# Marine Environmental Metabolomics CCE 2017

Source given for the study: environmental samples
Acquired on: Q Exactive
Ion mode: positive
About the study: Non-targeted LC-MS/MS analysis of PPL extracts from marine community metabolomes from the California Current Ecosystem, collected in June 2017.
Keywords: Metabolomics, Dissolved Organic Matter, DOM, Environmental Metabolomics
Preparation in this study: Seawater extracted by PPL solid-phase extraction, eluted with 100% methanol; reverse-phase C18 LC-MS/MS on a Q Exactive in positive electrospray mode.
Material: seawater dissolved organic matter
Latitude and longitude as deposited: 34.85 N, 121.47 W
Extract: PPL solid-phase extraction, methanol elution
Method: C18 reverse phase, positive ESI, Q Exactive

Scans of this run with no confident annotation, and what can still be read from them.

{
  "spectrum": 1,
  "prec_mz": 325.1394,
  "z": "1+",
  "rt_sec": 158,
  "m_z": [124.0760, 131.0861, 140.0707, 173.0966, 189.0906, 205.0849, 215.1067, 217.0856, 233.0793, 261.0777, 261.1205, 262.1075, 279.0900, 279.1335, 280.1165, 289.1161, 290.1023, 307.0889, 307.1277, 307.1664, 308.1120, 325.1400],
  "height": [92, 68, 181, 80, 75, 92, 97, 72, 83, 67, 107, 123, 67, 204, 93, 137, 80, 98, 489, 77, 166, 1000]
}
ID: Small ions: 131.0861 C10H11+, 124.0760 C7H10NO+. Formula: undetermined. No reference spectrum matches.

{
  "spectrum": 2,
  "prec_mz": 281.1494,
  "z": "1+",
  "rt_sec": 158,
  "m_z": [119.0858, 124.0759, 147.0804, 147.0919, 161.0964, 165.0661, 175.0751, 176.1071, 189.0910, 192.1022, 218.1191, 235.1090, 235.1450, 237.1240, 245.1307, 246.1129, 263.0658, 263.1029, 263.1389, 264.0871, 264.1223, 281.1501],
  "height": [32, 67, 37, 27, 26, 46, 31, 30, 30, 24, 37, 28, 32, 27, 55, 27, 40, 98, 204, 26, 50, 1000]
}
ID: Small ions: 147.0919 C9H11N2+, 124.0759 C7H10NO+, 119.0858 C9H11+. Formula: undetermined. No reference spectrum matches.

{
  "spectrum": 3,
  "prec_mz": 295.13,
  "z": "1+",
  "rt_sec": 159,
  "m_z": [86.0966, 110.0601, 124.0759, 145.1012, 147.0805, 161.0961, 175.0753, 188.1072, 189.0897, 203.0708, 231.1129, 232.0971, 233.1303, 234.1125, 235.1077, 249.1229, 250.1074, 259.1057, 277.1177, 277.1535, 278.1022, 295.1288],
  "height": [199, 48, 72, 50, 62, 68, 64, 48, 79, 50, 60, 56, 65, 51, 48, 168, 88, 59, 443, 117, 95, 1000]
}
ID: Small ions: 124.0759 C7H10NO+, 86.0966 C5H12N+. Often a marker: 86.0966 (leucine or isoleucine immonium); isomers are possible. Formula: undetermined. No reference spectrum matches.

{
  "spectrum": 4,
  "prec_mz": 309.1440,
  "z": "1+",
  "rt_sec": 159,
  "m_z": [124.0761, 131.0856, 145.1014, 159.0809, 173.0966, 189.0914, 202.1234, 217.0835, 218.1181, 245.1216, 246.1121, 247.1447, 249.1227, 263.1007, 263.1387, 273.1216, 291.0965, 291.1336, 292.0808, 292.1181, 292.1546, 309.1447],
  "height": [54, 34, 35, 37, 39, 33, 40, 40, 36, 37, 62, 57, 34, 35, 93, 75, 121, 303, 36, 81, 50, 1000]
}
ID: Small ions: 131.0856 C10H11+, 124.0761 C7H10NO+. Formula: undetermined. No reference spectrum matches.

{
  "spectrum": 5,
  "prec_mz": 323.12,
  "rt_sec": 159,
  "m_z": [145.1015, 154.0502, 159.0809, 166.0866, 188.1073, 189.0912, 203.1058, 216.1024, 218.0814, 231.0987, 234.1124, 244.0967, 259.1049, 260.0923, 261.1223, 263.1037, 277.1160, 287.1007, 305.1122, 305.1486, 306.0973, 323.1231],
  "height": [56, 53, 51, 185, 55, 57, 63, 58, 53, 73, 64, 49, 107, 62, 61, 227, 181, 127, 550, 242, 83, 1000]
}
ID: Small ions: 154.0502 C7H8NO3+. Formula: undetermined. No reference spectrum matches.

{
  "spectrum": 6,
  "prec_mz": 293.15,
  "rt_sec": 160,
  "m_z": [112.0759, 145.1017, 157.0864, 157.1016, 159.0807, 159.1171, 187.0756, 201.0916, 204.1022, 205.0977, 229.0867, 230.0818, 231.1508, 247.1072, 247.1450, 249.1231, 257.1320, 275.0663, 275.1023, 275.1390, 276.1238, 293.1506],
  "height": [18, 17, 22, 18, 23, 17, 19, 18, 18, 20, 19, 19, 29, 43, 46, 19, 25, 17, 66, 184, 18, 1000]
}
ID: Small ions: 159.1171 C12H15+, 112.0759 C6H10NO+. Formula: undetermined. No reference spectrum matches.

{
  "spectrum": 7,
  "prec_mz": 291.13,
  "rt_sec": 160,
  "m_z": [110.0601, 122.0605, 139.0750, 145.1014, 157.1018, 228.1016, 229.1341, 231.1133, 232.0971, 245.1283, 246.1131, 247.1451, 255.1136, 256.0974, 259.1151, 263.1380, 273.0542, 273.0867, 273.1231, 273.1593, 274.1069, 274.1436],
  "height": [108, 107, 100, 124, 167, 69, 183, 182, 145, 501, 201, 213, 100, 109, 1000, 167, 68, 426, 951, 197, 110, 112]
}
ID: Small ions: 122.0605 C7H8NO+. Formula: undetermined. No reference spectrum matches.

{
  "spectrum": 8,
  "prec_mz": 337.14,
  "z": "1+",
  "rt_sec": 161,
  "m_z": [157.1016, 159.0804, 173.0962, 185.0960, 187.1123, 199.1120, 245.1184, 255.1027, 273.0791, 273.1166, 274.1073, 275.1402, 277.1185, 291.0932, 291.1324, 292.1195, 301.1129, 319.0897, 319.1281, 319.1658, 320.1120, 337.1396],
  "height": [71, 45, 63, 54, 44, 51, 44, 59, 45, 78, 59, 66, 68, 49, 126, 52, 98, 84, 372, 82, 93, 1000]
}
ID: Formula: undetermined. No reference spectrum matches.

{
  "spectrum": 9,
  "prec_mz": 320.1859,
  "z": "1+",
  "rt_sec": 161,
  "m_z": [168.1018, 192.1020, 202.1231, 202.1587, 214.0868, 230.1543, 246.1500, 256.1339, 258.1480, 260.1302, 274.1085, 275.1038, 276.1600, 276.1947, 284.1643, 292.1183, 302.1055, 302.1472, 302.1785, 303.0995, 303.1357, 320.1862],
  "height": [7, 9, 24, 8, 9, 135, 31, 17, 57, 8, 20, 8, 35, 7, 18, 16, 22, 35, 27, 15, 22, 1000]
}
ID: Formula: undetermined. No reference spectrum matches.

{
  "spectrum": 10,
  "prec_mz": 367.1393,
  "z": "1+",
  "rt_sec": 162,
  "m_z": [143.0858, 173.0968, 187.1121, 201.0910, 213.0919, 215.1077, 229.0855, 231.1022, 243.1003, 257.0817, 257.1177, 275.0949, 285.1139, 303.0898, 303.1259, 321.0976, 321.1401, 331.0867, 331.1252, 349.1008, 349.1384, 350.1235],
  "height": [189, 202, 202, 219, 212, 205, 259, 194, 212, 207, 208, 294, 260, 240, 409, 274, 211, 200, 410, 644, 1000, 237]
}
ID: Small ions: 143.0858 C11H11+. Formula: undetermined. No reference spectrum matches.

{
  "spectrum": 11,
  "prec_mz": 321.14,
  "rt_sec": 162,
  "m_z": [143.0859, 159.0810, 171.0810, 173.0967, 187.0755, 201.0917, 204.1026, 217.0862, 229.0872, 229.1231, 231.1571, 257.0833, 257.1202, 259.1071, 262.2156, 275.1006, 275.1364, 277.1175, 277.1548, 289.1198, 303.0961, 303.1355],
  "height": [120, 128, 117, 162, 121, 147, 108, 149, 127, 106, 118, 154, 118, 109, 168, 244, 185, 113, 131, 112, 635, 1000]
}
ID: Reads as calcium adduct ion (CaC11H27N3O3S+).

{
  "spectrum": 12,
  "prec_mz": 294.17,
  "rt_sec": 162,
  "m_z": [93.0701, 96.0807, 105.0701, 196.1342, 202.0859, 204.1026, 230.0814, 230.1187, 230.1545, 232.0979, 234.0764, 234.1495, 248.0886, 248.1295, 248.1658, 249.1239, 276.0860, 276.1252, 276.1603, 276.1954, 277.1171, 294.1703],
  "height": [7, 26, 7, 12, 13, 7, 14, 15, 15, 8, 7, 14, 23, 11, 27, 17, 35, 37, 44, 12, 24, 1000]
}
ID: Small ions: 105.0701 C8H9+, 96.0807 C6H10N+, 93.0701 C7H9+. Formula: undetermined. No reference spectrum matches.

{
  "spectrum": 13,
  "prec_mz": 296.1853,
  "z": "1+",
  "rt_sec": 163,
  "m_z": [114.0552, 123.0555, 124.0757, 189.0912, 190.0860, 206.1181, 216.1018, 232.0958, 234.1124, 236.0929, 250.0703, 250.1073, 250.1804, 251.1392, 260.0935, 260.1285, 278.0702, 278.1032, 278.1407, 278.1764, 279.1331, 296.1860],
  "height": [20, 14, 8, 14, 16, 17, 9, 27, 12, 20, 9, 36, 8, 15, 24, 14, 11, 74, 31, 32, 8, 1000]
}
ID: Small ions: 114.0552 C5H8NO2+. Formula: undetermined. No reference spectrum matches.

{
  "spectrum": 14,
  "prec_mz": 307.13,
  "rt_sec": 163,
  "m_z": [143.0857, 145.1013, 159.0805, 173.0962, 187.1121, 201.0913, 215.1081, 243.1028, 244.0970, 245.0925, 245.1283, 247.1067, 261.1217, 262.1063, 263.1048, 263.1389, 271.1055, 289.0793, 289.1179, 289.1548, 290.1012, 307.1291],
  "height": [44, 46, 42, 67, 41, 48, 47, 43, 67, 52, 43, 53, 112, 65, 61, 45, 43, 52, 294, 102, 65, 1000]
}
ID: Small ions: 143.0857 C11H11+. Formula: undetermined. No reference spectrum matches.

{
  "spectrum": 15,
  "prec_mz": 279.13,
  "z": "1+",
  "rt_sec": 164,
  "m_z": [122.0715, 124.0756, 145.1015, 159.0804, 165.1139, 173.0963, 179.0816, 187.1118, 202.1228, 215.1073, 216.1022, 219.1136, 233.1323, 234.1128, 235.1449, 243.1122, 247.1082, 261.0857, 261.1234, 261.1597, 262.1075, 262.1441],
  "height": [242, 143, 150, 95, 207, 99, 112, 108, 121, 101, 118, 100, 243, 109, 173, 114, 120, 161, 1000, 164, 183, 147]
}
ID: Formula: undetermined. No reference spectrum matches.
